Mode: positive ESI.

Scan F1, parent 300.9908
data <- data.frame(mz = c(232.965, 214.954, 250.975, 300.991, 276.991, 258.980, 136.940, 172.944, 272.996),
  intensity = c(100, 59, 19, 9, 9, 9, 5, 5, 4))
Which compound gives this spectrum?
Reads as inorganic or metal-containing ion.

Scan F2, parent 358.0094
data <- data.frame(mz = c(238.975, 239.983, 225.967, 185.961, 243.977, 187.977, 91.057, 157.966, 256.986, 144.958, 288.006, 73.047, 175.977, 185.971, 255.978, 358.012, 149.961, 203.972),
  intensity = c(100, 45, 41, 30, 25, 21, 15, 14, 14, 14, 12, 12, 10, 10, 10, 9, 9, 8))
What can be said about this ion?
Reads as inorganic or metal-containing ion.

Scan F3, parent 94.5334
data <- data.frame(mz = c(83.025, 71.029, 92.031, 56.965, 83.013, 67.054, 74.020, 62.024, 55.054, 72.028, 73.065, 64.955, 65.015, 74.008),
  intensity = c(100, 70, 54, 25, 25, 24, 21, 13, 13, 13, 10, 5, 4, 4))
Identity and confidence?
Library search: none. No confident formula.

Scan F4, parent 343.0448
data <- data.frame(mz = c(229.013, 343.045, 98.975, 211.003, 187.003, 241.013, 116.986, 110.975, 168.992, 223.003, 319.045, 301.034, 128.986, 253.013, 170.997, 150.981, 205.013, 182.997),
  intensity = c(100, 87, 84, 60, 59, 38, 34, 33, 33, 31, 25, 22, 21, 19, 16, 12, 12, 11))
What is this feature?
Likely calcium adduct ion: CaC11H15N2O8+.

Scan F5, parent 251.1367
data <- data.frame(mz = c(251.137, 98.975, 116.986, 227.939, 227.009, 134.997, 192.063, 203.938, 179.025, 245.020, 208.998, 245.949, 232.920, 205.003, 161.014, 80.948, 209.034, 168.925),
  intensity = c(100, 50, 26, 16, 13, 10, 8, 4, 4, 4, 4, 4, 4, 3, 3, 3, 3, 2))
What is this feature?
Composition C11H20N2NaO3+; not identified further. Another ion of the same compound would help confirm this.

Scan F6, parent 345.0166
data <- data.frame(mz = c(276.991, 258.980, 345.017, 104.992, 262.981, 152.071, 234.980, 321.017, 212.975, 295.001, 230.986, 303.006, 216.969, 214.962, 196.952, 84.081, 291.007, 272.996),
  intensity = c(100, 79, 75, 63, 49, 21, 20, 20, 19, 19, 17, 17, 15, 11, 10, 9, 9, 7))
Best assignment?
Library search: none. No confident formula. Neutral losses: C2H2O to 303.006, C5H8O4 to 212.975. Low-mass fragments fit 84.081 C5H10N+.

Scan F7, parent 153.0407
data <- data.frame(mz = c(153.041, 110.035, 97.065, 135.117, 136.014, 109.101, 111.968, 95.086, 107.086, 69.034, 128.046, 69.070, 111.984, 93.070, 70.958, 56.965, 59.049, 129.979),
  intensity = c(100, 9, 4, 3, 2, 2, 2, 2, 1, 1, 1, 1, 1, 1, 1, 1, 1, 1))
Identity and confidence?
Likely formula C5H4N4O2 ([M+H]+, ion C5H5N4O2+).

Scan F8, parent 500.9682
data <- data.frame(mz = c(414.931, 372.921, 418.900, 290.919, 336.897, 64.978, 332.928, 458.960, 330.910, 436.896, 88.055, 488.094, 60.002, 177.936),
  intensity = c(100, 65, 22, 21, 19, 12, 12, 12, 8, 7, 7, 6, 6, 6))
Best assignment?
Reads as inorganic or metal-containing ion.

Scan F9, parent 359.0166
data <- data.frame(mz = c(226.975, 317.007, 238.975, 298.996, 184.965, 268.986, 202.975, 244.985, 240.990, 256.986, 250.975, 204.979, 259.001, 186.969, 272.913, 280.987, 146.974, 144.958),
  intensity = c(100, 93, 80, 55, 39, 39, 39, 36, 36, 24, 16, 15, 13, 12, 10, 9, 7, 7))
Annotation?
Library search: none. Tentative formulas, best first: C10H14N2NaO7P2+ (92% of fragment height). Neutral losses: C2H2O to 317.007, C2H4O2 to 298.996, C5H8O4 to 226.975.

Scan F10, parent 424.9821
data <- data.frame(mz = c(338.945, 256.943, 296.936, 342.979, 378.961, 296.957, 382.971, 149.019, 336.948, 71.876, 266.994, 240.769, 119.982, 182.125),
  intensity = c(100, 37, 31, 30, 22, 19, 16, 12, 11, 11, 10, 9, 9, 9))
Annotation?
Reads as inorganic or metal-containing ion.

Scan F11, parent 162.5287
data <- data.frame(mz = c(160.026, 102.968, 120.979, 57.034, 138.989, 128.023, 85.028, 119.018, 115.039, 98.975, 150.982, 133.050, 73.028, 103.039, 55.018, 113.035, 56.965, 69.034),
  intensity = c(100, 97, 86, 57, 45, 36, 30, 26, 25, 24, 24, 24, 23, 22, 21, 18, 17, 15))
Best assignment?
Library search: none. No confident formula.

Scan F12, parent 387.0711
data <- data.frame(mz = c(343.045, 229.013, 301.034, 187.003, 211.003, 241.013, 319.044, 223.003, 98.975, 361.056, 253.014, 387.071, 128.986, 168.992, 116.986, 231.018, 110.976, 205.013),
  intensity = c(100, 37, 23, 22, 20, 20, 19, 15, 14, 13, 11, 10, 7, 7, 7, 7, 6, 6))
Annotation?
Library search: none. Tentative formulas, best first: C17H15ClF3N2O3+ (89% of fragment height). The first would be C17H14ClF3N2O3 as [M+H]+. If C17H15ClF3N2O3+: peaks explained: 361.056 C15H13ClF3N2O3+, 343.045 C15H11ClF3N2O2+, 319.044 C16H10ClF2N2O+.

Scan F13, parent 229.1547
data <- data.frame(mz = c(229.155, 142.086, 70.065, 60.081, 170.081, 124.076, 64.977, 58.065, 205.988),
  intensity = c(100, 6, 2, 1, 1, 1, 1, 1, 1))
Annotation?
Tentatively Tmap, CC(C(=O)N1CCCC1C(=O)[O-])[N+](C)(C)C (C11H21N2O3, [M]+). Likely class: Carboxylic acids and derivatives.
Ranked candidates for C11H20N2O3 [M]+: 0.70 Tmap, CC(C(=O)N1CCCC1C(=O)[O-])[N+](C)(C)C; 0.30 something else
Annotated peaks: 58.065 C3H8N+ loss of C8H13NO3; 60.081 C3H10N+ loss of C8H11NO3; 70.065 C4H8N+ loss of C7H13NO3; 124.076 C7H10NO+ loss of C4H11NO2; 142.086 C7H12NO2+ loss of C4H9NO; 170.081 C8H12NO3+ loss of C3H9N; 229.155 precursor

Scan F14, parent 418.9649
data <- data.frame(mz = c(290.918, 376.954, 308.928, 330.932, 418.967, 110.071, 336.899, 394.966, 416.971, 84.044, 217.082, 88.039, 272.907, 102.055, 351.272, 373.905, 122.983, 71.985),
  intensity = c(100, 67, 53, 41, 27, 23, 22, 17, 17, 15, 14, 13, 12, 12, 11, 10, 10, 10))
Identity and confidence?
Reads as inorganic or metal-containing ion.

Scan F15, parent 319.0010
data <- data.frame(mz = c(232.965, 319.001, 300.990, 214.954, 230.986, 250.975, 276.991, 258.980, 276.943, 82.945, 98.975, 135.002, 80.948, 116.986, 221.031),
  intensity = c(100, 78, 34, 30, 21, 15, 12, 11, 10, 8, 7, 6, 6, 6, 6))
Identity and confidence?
Reads as inorganic or metal-containing ion.
